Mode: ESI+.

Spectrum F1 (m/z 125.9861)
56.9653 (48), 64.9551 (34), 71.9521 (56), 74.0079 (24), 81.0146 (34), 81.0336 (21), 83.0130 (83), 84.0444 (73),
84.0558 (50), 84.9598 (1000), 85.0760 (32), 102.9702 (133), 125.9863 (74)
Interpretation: Reads as calcium adduct ion (CaC3H4NO2+). Confidence 0.65. Observed at 5.6 min.

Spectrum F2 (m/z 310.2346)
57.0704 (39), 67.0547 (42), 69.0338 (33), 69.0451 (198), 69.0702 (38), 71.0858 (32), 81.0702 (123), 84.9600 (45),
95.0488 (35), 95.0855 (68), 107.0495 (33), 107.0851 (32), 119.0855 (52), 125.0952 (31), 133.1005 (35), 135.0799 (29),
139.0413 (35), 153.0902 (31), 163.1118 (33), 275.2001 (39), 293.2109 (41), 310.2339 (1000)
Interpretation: Ion formula probably C16H33NNaO3+. This ion alone may not settle the call. Confidence 0.87. Observed at 5.6 min.
Peak assignments: 57.0704 C4H9+; 67.0547 C5H7+; 69.0338 C4H5O+; 69.0702 C5H9+; 71.0858 C5H11+; 81.0702 C6H9+; 95.0488 C6H7O+; 95.0855 C7H11+; 107.0495 C7H7O+; 107.0851 C8H11+; 119.0855 C9H11+; 125.0952 C8H13O+; 133.1005 C10H13+; 135.0799 C9H11O+; 153.0902 C9H13O2+; 163.1118 C11H15O+; 310.2339 C16H33NNaO3+ precursor

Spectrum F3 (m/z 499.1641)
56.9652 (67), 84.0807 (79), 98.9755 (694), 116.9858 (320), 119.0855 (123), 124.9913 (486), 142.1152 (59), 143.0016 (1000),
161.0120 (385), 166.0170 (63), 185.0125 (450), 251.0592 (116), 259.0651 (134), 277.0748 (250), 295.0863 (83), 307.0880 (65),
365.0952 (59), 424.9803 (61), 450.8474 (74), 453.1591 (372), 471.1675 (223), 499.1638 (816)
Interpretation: Neutral losses: CH2O2 to 453.1591. By mass alone: 119.0855 C9H11+, 84.0807 C5H10N+. Observed at 5.6 min.

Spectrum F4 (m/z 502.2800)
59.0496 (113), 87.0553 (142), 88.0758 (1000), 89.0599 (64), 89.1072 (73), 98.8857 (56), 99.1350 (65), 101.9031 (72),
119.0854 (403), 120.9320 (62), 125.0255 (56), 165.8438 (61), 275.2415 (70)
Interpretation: By mass alone: 119.0854 C9H11+, 89.1072 C4H13N2+, 89.0599 C4H9O2+, 88.0758 C4H10NO+, 87.0553 C3H7N2O+, 59.0496 C3H7O+. Observed at 5.6 min.

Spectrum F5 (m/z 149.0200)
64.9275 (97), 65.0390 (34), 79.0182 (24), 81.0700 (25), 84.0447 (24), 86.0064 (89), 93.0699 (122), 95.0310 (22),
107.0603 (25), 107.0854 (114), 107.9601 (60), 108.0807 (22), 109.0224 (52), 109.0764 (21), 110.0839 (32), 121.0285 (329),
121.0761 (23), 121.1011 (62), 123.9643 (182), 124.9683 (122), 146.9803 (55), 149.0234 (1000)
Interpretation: By mass alone: 79.0182 C5H3O+, 65.0390 C5H5+. Observed at 5.6 min.

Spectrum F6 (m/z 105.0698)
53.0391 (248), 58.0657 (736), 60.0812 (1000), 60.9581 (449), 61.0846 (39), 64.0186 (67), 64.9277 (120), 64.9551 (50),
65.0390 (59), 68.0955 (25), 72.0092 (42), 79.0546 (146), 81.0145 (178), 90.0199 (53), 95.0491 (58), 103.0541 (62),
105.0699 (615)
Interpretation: Ion formula probably C8H9+. Observed at 5.6 min.

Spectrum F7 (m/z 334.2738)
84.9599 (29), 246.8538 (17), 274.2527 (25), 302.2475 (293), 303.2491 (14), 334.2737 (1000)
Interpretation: Ion C21H36NO2+, likely [M+H]+ of C21H35NO2; structure open. Confidence 0.83. Observed at 5.6 min.
Peak assignments: 274.2527 C19H32N+; 302.2475 C20H32NO+; 334.2737 C21H36NO2+ precursor

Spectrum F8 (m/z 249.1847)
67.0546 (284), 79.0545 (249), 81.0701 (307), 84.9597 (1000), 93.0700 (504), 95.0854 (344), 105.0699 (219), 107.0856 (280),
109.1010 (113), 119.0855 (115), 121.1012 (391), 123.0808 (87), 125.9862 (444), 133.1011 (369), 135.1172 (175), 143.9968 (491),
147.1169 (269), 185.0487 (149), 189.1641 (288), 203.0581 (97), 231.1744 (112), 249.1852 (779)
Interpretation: Composition C16H25O2+; not identified further. This scan alone may not settle the call. Confidence 0.97. Observed at 5.6 min.
Peak assignments: 67.0546 C5H7+; 79.0545 C6H7+; 81.0701 C6H9+; 93.0700 C7H9+; 95.0854 C7H11+; 105.0699 C8H9+; 107.0856 C8H11+; 109.1010 C8H13+; 119.0855 C9H11+; 121.1012 C9H13+; 123.0808 C8H11O+; 133.1011 C10H13+; 135.1172 C10H15+; 147.1169 C11H15+; 189.1641 C14H21+; 231.1744 C16H23O+; 249.1852 C16H25O2+ precursor

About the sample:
Organism or sample type: Mus musculus
Instrument: Q Exactive
Study design: Mouse serum metabolomics comparing sleep-deprived mice with controls. Serum was collected at necropsy and analysed by untargeted LC-MS/MS in positive mode.
Method: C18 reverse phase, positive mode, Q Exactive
Extract: methanol-water (4:1)
Treatment: sleep deprivation
Strain: C57BL/6N
Material: serum
Dataset: ONR Primary - plasma
Tags: sleep, GNPS, plasma, metabolomics
Repository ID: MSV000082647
